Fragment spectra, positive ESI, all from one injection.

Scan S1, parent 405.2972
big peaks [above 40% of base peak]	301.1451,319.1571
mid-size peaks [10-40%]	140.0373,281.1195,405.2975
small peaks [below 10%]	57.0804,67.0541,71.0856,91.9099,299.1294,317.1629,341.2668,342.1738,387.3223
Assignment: By mass alone: 71.0856 C5H11+, 67.0541 C5H7+. No confident formula. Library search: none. Elutes at 7.5 min.

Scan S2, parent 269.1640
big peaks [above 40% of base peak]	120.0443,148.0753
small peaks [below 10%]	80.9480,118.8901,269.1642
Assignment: [M+H]+ of C17H20N2O; probably 1,3-diethyldiphenylurea, CCN(C(=O)N(CC)c1ccccc1)c1ccccc1 or a near isomer. Likely class: Benzene and substituted derivatives. Elutes at 5.9 min.
Peak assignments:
m/z 120.0443 C7H6NO+
m/z 148.0753 C9H10NO+
m/z 269.1642 C17H21N2O+ precursor
Candidates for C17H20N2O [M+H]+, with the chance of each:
1,3-diethyldiphenylurea, CCN(C(=O)N(CC)c1ccccc1)c1ccccc1: 0.44
Michler`s ketone, CN(C)c1ccc(C(=O)c2ccc(N(C)C)cc2)cc1: 0.04
4-(ethylamino)-N-(4-ethylphenyl)benzamide, CCNc1ccc(C(=O)Nc2ccc(CC)cc2)cc1: 0.04
none of these: 0.48

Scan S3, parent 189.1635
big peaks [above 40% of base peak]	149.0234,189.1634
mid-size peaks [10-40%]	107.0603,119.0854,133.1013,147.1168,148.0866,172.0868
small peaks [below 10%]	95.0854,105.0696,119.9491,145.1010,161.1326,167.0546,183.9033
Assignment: Composition C14H21+; not identified further. This scan alone may not settle the call. Elutes at 7.1 min.

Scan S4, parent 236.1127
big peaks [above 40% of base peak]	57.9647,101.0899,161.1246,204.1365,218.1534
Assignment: Tentative composition C9H18NO6+. Elutes at 3.0 min.

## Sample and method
Organism: Homo sapiens
MS platform: Q Exactive
Material: blood plasma
Method: C18 positive mode Q Exactive
Time: Visit2
Extract: methanol-water (4:1)
Clinical group: sleep deprivation
Sampling clock time: 17:20
Project: ONR Primary - Human-Plasma
